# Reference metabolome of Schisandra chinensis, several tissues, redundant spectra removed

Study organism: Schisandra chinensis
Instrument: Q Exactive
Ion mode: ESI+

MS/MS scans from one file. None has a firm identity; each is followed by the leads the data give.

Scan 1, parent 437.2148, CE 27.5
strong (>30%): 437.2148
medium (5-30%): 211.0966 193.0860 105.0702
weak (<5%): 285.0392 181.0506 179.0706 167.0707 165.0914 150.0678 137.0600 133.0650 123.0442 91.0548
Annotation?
Ion formula probably C21H34NaO8+.
Peaks: m/z 91.0548 C7H7+; m/z 105.0702 C8H9+; m/z 123.0442 C7H7O2+; m/z 133.0650 C9H9O+; m/z 137.0600 C8H9O2+; m/z 150.0678 C9H10O2+•; m/z 165.0914 C10H13O2+; m/z 167.0707 C9H11O3+; m/z 179.0706 C10H11O3+; m/z 181.0506 C9H9O4+; m/z 193.0860 C11H13O3+; m/z 211.0966 C11H15O4+; m/z 437.2148 precursor

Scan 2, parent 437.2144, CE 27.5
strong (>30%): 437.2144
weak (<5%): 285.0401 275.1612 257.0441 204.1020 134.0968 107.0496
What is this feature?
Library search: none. No formula scored well. Losses from the precursor: C6H10O5 to 275.1612. Small ions: 134.0968 C9H12N+, 107.0496 C7H7O+.

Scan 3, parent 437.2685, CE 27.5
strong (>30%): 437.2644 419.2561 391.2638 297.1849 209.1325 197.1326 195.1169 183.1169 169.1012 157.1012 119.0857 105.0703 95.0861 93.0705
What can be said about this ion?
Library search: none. No formula scored well. Losses from the precursor: CH2O2 to 391.2638. Small ions: 169.1012 C13H13+, 157.1012 C12H13+, 119.0857 C9H11+, 105.0703 C8H9+, 95.0861 C7H11+, 93.0705 C7H9+.

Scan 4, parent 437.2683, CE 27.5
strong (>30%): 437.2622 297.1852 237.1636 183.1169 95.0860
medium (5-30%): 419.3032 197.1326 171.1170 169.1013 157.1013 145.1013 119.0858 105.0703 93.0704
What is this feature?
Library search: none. Tentative formulas, best first: C28H37O4+ (score 0.81, explains 91%). If C28H37O4+: fragments: 297.1852 C20H25O2+, 237.1636 C18H21+, 197.1326 C15H17+, 183.1169 C14H15+, 171.1170 C13H15+, 169.1013 C13H13+, 157.1013 C12H13+, 145.1013 C11H13+, 119.0858 C9H11+, 105.0703 C8H9+, 95.0860 C7H11+, 93.0704 C7H9+.

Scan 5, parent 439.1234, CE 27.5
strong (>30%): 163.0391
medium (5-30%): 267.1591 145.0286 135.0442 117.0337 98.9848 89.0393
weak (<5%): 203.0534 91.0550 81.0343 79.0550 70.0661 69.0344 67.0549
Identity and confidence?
C20H23O11+; most likely C20H22O11 as [M+H]+. No structure assigned.
Structure candidates for C20H22O11 [M+H]+, most likely first: O=C(C=Cc1ccc(O)c(O)c1)OCC1OC(OCC2=CCOC2=O)C(O)C(O)C1O (in silico), p=0.12; none of these, p=0.88
Peaks: m/z 89.0393 C7H5+; m/z 117.0337 C8H5O+; m/z 135.0442 C8H7O2+; m/z 145.0286 C9H5O2+; m/z 163.0391 C9H7O3+

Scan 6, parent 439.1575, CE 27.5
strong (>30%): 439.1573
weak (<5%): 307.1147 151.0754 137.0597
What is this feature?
Composition C19H28NaO10+; not identified further.

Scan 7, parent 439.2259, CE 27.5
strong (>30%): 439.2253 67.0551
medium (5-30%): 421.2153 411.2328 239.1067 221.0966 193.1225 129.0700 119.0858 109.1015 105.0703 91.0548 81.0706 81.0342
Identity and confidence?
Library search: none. No formula scored well. Losses from the precursor: H2O to 421.2153, CO to 411.2328. Small ions: 129.0700 C10H9+, 119.0858 C9H11+, 109.1015 C8H13+, 105.0703 C8H9+, 91.0548 C7H7+. Possible markers: 91.0548 (benzyl or tropylium).

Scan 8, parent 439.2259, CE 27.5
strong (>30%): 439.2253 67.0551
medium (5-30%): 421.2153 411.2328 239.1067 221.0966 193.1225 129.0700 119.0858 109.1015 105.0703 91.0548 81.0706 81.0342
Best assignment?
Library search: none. No formula scored well. Losses from the precursor: H2O to 421.2153, CO to 411.2328. Small ions: 129.0700 C10H9+, 119.0858 C9H11+, 109.1015 C8H13+, 105.0703 C8H9+, 91.0548 C7H7+. Possible markers: 91.0548 (benzyl or tropylium).
